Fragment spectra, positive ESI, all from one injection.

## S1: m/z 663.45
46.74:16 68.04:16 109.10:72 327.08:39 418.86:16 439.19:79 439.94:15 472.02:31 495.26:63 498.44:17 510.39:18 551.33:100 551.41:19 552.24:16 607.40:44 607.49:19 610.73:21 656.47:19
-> Best ion formula, uncertain: C42H64O4P+. This spectrum alone may not be enough to confirm it. Retention time: 11.8 min.

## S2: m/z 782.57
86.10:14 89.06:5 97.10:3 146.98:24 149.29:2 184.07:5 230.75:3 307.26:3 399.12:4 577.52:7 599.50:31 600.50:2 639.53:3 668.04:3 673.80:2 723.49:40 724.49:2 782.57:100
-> Best ion formula, uncertain: C42H82NNaO8P+. This spectrum alone may not be enough to confirm it. (p = 0.52). Retention time: 5.6 min.

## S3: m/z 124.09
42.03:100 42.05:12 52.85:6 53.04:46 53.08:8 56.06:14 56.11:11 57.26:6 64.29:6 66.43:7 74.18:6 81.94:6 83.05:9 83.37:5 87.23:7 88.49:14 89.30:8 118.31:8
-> Best ion formula, uncertain: C6H10N3+. This spectrum alone may not be enough to confirm it. Retention time: 0.1 min.

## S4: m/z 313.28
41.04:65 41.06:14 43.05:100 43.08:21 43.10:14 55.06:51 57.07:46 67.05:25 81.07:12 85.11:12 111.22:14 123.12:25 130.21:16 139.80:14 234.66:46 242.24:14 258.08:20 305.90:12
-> Best ion formula, uncertain: C19H37O3+. This spectrum alone may not be enough to confirm it. Retention time: 2.6 min.

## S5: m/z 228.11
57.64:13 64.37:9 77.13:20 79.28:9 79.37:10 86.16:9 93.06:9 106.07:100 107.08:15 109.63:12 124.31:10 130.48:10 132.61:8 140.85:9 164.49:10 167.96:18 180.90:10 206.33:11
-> Best ion formula, uncertain: C11H18NO2S+. This spectrum alone may not be enough to confirm it. (p = 0.52). Retention time: 9.1 min.

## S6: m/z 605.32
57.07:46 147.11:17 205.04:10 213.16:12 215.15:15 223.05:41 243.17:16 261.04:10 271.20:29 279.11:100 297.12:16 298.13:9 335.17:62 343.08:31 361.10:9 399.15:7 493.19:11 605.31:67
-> Best ion formula, uncertain: C33H51O6P2+. This spectrum alone may not be enough to confirm it. (p = 0.63). Retention time: 5.4 min.
Chance of each structure for C33H50O6P2 [M+H]+: 0.30 Bis (2,4-di-tert-butylphenyl) pentaerythritol diphosphite, CC(C)(C)c1ccc(OP2OCC3(CO2)COP(Oc2ccc(C(C)(C)C)cc2C(C)(C)C)OC3)c(C(C)(C)C)c1; 0.04 CC(C)(C)c1cccc(C(C)(C)C)c1OP1OCC2(CO1)COP(Oc1c(C(C)(C)C)cccc1C(C)(C)C)OC2; 0.66 not listed

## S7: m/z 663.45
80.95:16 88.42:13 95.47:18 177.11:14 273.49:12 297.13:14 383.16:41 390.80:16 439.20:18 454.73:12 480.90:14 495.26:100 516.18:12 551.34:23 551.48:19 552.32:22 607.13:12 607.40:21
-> Best ion formula, uncertain: C42H64O4P+. This spectrum alone may not be enough to confirm it. Retention time: 12.6 min.

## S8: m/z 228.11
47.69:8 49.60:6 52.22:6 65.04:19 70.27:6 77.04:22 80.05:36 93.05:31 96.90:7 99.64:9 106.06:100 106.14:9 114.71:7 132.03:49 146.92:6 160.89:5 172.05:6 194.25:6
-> Best ion formula, uncertain: C11H18NO2S+. This spectrum alone may not be enough to confirm it. Retention time: 10.5 min.

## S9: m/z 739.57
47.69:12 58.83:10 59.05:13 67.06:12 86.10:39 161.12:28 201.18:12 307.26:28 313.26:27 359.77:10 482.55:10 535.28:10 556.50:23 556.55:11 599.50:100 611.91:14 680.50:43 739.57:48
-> Best ion formula, uncertain: C40H81N2NaO6P+. This spectrum alone may not be enough to confirm it. Retention time: 5.2 min.

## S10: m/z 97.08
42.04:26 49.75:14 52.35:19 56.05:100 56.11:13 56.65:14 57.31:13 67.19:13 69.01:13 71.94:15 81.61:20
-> Best ion formula, uncertain: C5H9N2+. This spectrum alone may not be enough to confirm it. Retention time: 8.7 min.

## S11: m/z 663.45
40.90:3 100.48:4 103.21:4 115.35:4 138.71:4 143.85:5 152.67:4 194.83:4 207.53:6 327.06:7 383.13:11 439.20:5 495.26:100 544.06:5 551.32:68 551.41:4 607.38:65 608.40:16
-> Best ion formula, uncertain: C42H64O4P+. This spectrum alone may not be enough to confirm it. Retention time: 6.1 min.

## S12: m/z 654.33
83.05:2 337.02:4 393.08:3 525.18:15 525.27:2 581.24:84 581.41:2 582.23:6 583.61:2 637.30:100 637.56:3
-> Best ion formula, uncertain: C33H54NO8P2+. This spectrum alone may not be enough to confirm it. (p = 0.54). Retention time: 2.6 min.
Chance of each structure for C33H50O8P2 [M+NH4]+: 0.25 CC(C)(C)c1ccc(OP2(=O)OCC3(CO2)COP(=O)(Oc2ccc(C(C)(C)C)cc2C(C)(C)C)OC3)c(C(C)(C)C)c1; 0.75 not listed

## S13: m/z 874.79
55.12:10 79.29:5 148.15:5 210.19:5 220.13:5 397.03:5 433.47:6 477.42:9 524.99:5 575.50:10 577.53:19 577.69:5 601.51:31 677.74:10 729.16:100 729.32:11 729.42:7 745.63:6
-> Best ion formula, uncertain: C55H104NO6+. This spectrum alone may not be enough to confirm it. Retention time: 10.8 min.

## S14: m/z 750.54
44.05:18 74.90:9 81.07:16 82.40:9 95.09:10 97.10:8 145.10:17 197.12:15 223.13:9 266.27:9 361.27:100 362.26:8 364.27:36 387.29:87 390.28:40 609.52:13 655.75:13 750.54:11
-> Best ion formula, uncertain: C43H77NO7P+. This spectrum alone may not be enough to confirm it. (p = 0.55). Retention time: 5.5 min.

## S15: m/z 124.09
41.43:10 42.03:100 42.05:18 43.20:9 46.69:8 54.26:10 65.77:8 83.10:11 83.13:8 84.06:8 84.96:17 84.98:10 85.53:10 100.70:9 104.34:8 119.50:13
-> Best ion formula, uncertain: C6H10N3+. This spectrum alone may not be enough to confirm it. (p = 0.53). Retention time: 1.0 min.
Chance of each structure for C6H9N3 [M+H]+: 0.14 2,4,6-trimethyl-1,3,5-triazine, Cc1nc(C)nc(C)n1; 0.86 not listed

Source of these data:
Run type: pooled QC
Method: Q-TOF, positive mode, MS/MS
Study: Metabolomics Workbench ST000339 - GNPS - Metabolites in peritoneal macrophages and bone marrow derived macrophages
Tags: Metabolomics Workbench, ST000339
